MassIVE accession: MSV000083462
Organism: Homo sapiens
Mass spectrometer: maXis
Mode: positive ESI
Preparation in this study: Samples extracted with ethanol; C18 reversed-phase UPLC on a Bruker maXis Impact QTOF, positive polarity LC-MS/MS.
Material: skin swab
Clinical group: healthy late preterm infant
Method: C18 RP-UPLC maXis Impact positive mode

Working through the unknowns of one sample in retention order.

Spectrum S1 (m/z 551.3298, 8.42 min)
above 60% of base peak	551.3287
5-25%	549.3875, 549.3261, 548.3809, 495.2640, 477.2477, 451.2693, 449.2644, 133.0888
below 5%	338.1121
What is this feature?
Likely formula C33H43FN2O4 ([M+H]+, ion C33H44FN2O4+). A better scan would help confirm this.
Assigned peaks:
- m/z 551.3287 precursor
- m/z 495.2640 C29H36FN2O4+ loss of C4H8
- m/z 477.2477 C30H34FO4+ loss of C3H10N2
Candidates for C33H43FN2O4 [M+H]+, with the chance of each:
- Cc1nc2c(cc(C3CCC(C)(C)CC3)n2C)c(-c2cc(F)c3c(c2C)CCCO3)c1C(OC(C)(C)C)C(=O)O (0.27)
- none of these (0.73)

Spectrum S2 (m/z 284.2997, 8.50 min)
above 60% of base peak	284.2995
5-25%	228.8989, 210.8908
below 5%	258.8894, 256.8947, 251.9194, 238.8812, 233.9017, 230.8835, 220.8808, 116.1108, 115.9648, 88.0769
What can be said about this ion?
Reads as inorganic or metal-containing ion. A better scan would help confirm this.

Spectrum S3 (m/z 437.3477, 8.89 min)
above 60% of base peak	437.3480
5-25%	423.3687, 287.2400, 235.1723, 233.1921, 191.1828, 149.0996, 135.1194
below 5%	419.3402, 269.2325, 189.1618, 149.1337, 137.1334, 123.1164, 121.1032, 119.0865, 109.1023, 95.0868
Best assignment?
Mass differences fit H2O to 419.3402. By mass alone: 149.1337 C11H17+, 137.1334 C10H17+, 121.1032 C9H13+, 109.1023 C8H13+, 95.0868 C7H11+.

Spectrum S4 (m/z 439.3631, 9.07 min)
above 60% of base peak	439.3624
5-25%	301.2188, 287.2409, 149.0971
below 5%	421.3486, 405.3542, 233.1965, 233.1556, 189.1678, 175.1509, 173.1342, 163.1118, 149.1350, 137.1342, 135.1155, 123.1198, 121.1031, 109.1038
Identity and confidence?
Likely formula C30H46O2 ([M+H]+, ion C30H47O2+). A better scan would help confirm this.
Assigned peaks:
- m/z 439.3624 precursor
- m/z 421.3486 C30H45O+ loss of H2O
- m/z 301.2188 C20H29O2+
- m/z 287.2409 C20H31O+
- m/z 233.1556 C15H21O2+
- m/z 173.1342 C13H17+
- m/z 163.1118 C11H15O+
- m/z 149.0971 C10H13O+
- m/z 137.1342 C10H17+
- m/z 135.1155 C10H15+
- m/z 121.1031 C9H13+
Candidates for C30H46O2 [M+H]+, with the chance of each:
- Olean-12-ene-3,11-dione, CC1(C)CCC2(C)CCC3(C)C(=CC(=O)C4C5(C)CCC(=O)C(C)(C)C5CCC43C)C2C1 (0.06)
- CC1CCC2(C)CCC3(C)C(=CC(=O)C4C5(C)CCC(=O)C(C)(C)C5CCC43C)C2C1C (0.05)
- none of these (0.89)

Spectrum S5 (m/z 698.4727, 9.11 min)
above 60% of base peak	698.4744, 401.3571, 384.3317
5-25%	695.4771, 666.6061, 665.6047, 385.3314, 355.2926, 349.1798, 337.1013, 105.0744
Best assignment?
Best ion formula, uncertain: C38H69NO8P+. A better scan would help confirm this.

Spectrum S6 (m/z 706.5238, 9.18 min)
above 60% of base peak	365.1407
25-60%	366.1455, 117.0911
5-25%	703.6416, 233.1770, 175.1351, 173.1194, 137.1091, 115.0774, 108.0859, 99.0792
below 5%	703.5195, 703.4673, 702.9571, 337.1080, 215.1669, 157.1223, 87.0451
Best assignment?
By mass alone: 137.1091 C8H13N2+, 115.0774 C6H11O2+. Formula candidates: C48H68NO3+ (74% of fragment height).

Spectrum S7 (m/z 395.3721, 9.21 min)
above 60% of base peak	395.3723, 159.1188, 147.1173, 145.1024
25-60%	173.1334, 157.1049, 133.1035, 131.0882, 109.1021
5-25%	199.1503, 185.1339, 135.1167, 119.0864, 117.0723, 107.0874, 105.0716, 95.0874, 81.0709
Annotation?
Best ion formula, uncertain: C29H47+. A better scan would help confirm this.
Assigned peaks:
- m/z 395.3723 precursor
- m/z 199.1503 C15H19+
- m/z 185.1339 C14H17+
- m/z 173.1334 C13H17+
- m/z 159.1188 C12H15+
- m/z 147.1173 C11H15+
- m/z 145.1024 C11H13+
- m/z 135.1167 C10H15+
- m/z 119.0864 C9H11+
- m/z 109.1021 C8H13+
- m/z 107.0874 C8H11+
- m/z 105.0716 C8H9+
- m/z 95.0874 C7H11+
- m/z 81.0709 C6H9+
Candidates, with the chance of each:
- Ikshusterol, CCC(CCC(C)C1CCC2C3C(O)C=C4CC(O)CCC4(C)C3CCC12C)C(C)C as [M+H-2H2O]+ (0.13)
- Stigmast-4-ene-3,6-diol, CCC(CCC(C)C1CCC2C3CC(O)C4=CC(O)CCC4(C)C3CCC12C)C(C)C as [M+H-2H2O]+ (0.03)
- CCC(CCC(C)C1CCC2C3C=CC4=CC=CCC4(C)C3CCC12C)C(C)C as [M+H]+ (0.03)
- none of these (0.81)

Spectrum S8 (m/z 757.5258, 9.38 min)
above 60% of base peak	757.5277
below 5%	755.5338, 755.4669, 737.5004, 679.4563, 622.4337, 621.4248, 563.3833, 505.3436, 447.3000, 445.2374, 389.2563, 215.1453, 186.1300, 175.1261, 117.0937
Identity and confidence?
Best ion formula, uncertain: C42H75N2NaO6P+. This ion alone may not settle the call.
Assigned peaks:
- m/z 757.5277 precursor
- m/z 215.1453 C15H19O+
- m/z 186.1300 C13H16N+

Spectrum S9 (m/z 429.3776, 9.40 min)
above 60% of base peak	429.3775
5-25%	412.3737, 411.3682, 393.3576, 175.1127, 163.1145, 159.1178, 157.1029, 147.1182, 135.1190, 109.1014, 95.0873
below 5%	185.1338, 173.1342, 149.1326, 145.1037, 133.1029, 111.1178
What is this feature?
Ion formula C29H49O2+; adduct and structure open. Class: Steroids and steroid derivatives.
Assigned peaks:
- m/z 429.3775 precursor
- m/z 185.1338 C14H17+
- m/z 175.1127 C12H15O+
- m/z 173.1342 C13H17+
- m/z 159.1178 C12H15+
- m/z 157.1029 C12H13+
- m/z 149.1326 C11H17+
- m/z 147.1182 C11H15+
- m/z 135.1190 C10H15+
- m/z 133.1029 C10H13+
- m/z 111.1178 C8H15+
- m/z 109.1014 C8H13+
- m/z 95.0873 C7H11+

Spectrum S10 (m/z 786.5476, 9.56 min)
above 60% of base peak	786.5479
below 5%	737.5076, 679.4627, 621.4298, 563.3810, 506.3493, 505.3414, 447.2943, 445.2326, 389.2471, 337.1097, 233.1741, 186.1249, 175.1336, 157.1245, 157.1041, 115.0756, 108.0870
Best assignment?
A weak lead: PC O-36:6, C44H78NO7P, [M+Na]+. This ion alone may not settle the call.
Assigned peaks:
- m/z 786.5479 precursor
- m/z 233.1741 C12H25O4+
- m/z 186.1249 C11H17NNa+
- m/z 175.1336 C9H19O3+
- m/z 115.0756 C6H11O2+

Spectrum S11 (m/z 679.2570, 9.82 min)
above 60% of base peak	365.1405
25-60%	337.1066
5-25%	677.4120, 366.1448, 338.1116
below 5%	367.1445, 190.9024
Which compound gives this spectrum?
Formula candidates: C33H43O15+ (86% of fragment height); C31H44NaO15+ (86% of fragment height).

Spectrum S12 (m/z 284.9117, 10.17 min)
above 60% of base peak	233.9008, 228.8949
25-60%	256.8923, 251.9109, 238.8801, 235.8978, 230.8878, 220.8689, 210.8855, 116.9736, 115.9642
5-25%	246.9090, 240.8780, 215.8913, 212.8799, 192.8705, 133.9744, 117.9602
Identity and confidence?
Reads as inorganic or metal-containing ion.

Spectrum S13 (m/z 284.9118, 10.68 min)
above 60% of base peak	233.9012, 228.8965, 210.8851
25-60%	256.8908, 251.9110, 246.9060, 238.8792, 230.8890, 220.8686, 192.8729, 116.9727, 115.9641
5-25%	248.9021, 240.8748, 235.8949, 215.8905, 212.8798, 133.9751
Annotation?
Reads as inorganic or metal-containing ion.

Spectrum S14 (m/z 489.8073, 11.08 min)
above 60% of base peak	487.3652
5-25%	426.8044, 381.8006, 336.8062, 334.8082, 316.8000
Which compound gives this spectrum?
Reads as inorganic or metal-containing ion.

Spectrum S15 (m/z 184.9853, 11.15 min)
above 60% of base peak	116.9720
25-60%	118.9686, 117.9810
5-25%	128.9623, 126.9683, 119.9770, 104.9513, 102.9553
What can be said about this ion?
Reads as inorganic or metal-containing ion.
